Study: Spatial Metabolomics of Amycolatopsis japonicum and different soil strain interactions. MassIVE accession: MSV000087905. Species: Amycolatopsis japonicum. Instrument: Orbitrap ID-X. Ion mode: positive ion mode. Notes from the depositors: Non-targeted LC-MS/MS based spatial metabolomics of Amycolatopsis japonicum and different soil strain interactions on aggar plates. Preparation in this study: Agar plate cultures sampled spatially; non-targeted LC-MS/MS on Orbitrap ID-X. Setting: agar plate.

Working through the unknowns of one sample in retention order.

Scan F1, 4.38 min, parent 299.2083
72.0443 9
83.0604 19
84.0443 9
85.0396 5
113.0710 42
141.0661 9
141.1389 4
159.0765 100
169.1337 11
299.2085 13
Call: Best ion formula, uncertain: C14H27N4O3+.
Peak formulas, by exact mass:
  72.0443 C3H6NO+
  83.0604 C4H7N2+
  84.0443 C4H6NO+
  85.0396 C3H5N2O+
  113.0710 C5H9N2O+
  141.0661 C6H9N2O2+
  159.0765 C6H11N2O3+
  169.1337 C9H17N2O+
  299.2085 C14H27N4O3+ precursor

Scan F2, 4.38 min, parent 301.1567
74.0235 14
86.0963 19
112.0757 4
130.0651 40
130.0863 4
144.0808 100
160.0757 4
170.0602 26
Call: Low-mass fragments fit 86.0963 C5H12N+, 74.0235 C2H4NO2+.

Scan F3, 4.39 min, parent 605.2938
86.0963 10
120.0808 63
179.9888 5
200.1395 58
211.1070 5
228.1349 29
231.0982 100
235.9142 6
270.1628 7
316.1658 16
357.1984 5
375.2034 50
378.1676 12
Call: Best ion formula, uncertain: C28H41N6O9+.
Peak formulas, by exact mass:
  86.0963 C5H12N+
  120.0808 C8H10N+
  200.1395 C9H18N3O2+
  211.1070 C10H15N2O3+
  228.1349 C10H18N3O3+
  316.1658 C17H22N3O3+
  357.1984 C12H29N4O8+
Candidates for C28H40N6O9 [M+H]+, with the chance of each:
  CC(C)CC(NC(=O)C(N)CC(N)=O)C(=O)NC(Cc1ccccc1)C(=O)NC(CC(=O)N1CCCC1C(=O)O)C(=O)O (in silico) 0.09
  CC(C)CC(NC(=O)C(CC(N)=O)NC(=O)C(N)Cc1ccccc1)C(=O)N1CCCC1C(=O)NC(CC(=O)O)C(=O)O (in silico) 0.03
  none of these 0.88

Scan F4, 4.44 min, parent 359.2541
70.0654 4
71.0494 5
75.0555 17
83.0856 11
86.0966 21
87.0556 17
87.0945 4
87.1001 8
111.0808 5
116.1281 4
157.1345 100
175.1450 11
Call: Low-mass fragments fit 111.0808 C7H11O+, 87.0556 C3H7N2O+, 86.0966 C5H12N+, 83.0856 C6H11+, 75.0555 C2H7N2O+, 71.0494 C4H7O+.

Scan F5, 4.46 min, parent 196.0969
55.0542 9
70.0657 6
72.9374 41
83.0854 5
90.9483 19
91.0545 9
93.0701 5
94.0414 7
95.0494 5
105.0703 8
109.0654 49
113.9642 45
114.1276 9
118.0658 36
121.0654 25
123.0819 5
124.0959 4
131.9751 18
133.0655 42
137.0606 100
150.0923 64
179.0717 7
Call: The ion is C10H14NO3+. This ion alone may not settle the call.

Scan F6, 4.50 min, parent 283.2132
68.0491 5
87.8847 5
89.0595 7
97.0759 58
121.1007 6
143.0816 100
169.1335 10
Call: Formula candidates: C14H27N4O2+ (93% of fragment height). If right, neutral C14H26N4O2, [M+H]+. If C14H27N4O2+: assigned ions: 169.1335 C9H17N2O+, 143.0816 C6H11N2O2+, 121.1007 C9H13+, 97.0759 C5H9N2+, 68.0491 C4H6N+.

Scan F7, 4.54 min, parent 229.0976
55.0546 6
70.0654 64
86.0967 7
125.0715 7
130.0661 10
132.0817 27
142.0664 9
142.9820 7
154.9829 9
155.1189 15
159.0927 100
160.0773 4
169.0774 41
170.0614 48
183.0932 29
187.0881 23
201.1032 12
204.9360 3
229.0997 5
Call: The ion is C13H13N2O2+. A better scan would help confirm this.

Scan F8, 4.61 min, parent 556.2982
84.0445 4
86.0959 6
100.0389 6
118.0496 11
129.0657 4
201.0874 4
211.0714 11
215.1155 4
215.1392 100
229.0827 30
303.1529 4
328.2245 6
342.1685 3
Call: Low-mass fragments fit 118.0496 C4H8NO3+, 100.0389 C4H6NO2+, 86.0959 C5H12N+.

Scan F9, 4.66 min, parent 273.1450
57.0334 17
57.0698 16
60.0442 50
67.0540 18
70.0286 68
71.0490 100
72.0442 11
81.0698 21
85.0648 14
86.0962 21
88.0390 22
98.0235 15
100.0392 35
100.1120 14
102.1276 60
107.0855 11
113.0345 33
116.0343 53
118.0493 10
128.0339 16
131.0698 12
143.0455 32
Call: Formula candidates: C12H21N2O5+ (100% of fragment height). If right, neutral C12H20N2O5, [M+H]+. If C12H21N2O5+: main product ions: 143.0455 C5H7N2O3+, 131.0698 C6H11O3+, 128.0339 C5H6NO3+, 118.0493 C4H8NO3+, 116.0343 C4H6NO3+, 113.0345 C4H5N2O2+, 107.0855 C8H11+, 102.1276 C6H16N+, 100.1120 C6H14N+, 100.0392 C4H6NO2+, 98.0235 C4H4NO2+, 88.0390 C3H6NO2+, 86.0962 C5H12N+, 85.0648 C5H9O+, 81.0698 C6H9+, 72.0442 C3H6NO+, 71.0490 C4H7O+, 70.0286 C3H4NO+, 67.0540 C5H7+, 60.0442 C2H6NO+, 57.0698 C4H9+, 57.0334 C3H5O+.

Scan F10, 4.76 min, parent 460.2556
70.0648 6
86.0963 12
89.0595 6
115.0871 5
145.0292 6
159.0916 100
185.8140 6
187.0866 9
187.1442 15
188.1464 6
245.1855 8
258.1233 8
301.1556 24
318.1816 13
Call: Best ion formula, uncertain: C23H34N5O5+.
Peak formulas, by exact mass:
  70.0648 C4H8N+
  86.0963 C5H12N+
  115.0871 C5H11N2O+
  145.0292 C9H5O2+
  159.0916 C10H11N2+
  187.0866 C11H11N2O+
  187.1442 C9H19N2O2+
  245.1855 C12H25N2O3+
  258.1233 C14H16N3O2+
  318.1816 C17H24N3O3+

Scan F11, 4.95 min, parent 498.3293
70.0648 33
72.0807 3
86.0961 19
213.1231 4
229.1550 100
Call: [M+H]+ of C24H43N5O6; a weak lead is CCC(C)C(N)C(=O)NC(C(=O)N1CCCC1C(=O)NC(C(=O)NC(C)C(=O)O)C(C)C)C(C)C or something close to it.
Peak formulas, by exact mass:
  70.0648 C4H8N+
  86.0961 C5H12N+
  213.1231 C10H17N2O3+
  229.1550 C11H21N2O3+

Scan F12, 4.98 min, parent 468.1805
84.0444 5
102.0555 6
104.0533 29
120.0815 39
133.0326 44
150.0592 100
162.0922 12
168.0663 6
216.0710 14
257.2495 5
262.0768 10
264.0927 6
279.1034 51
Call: C21H30N3O7S+; most likely C21H29N3O7S as [M+H]+. No structure assigned.
Peak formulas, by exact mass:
  84.0444 C4H6NO+
  102.0555 C4H8NO2+
  104.0533 C4H10NS+
  120.0815 C8H10N+
  133.0326 C5H9O2S+
  168.0663 C8H10NO3+
  216.0710 C12H12N2S+•
  279.1034 C13H17N3O2S+•
Candidates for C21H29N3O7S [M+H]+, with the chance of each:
  CSCCC(NC(=O)CCC(NC(=O)C(Cc1ccccc1)NC(C)=O)C(=O)O)C(=O)O (in silico) 0.22
  none of these 0.78

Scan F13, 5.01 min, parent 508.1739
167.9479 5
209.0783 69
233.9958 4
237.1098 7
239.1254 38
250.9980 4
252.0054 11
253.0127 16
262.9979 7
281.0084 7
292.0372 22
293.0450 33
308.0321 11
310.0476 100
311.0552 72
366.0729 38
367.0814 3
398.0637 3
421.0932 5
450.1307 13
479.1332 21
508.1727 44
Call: Formula candidates: C29H27NNaO6+ (92% of fragment height).

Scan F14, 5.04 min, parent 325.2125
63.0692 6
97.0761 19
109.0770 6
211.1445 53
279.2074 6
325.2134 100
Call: C17H29N2O4+; most likely C17H28N2O4 as [M+H]+. No structure assigned.
Peak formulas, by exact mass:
  97.0761 C5H9N2+
  211.1445 C11H19N2O2+
  279.2074 C16H27N2O2+
  325.2134 C17H29N2O4+ precursor

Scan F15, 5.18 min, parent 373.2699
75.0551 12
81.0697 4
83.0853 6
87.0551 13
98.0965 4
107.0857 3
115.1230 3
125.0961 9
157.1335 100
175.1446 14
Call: C19H37N2O5+; most likely C19H36N2O5 as [M+H]+. No structure assigned.
Peak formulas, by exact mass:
  75.0551 C2H7N2O+
  81.0697 C6H9+
  83.0853 C6H11+
  87.0551 C3H7N2O+
  98.0965 C6H12N+
  125.0961 C8H13O+
  157.1335 C8H17N2O+
  175.1446 C8H19N2O2+

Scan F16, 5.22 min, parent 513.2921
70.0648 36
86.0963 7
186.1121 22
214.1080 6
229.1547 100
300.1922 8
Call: Low-mass fragments fit 86.0963 C5H12N+, 70.0648 C4H8N+.

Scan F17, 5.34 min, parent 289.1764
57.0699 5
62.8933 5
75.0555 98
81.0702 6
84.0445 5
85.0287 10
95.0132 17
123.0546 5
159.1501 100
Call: C13H25N2O5+; most likely C13H24N2O5 as [M+H]+. No structure assigned. A better scan would help confirm this.
Peak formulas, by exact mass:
  57.0699 C4H9+
  75.0555 C2H7N2O+
  81.0702 C6H9+
  84.0445 C4H6NO+
  85.0287 C4H5O2+
  95.0132 C5H3O2+
  123.0546 C6H7N2O+

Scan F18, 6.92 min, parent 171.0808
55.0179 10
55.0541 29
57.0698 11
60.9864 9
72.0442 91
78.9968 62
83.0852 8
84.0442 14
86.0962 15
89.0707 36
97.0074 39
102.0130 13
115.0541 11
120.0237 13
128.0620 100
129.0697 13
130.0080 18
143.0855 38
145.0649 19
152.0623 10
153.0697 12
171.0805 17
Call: Precursor loses H2O to 153.0697, CO to 143.0855, C2H2O to 129.0697. Low-mass fragments fit 143.0855 C11H11+, 129.0697 C10H9+, 115.0541 C9H7+.

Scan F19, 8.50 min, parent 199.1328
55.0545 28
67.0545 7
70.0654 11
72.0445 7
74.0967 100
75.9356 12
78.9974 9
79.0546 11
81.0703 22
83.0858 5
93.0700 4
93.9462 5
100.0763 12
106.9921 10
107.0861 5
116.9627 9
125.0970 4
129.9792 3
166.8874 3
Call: Low-mass fragments fit 83.0858 C6H11+, 81.0703 C6H9+, 79.0546 C6H7+, 74.0967 C4H12N+, 67.0545 C5H7+, 55.0545 C4H7+.

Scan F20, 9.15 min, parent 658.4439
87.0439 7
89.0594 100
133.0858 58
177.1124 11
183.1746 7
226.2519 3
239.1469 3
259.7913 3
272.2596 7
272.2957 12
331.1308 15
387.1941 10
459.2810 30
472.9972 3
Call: Formula candidates: C35H65NO8P+ (72% of fragment height). If right, neutral C35H64NO8P, [M+H]+. If C35H65NO8P+: main product ions: 387.1941 C19H32O6P+, 331.1308 C15H24O6P+, 183.1746 C12H23O+, 87.0439 C4H7O2+.

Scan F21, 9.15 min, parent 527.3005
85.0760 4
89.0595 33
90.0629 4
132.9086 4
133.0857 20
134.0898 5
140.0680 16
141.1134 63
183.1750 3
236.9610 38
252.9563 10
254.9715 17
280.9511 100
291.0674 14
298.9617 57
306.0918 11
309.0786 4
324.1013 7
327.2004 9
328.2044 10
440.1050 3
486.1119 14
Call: Low-mass fragments fit 141.1134 C6H13N4+, 133.0857 C6H13O3+, 89.0595 C4H9O2+.

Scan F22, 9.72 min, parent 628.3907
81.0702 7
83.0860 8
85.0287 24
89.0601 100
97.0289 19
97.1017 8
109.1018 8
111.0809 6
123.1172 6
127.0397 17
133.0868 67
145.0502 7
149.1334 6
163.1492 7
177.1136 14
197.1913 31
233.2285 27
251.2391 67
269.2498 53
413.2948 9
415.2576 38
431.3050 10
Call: Best ion formula, uncertain: C29H58NO13+. This ion alone may not settle the call.
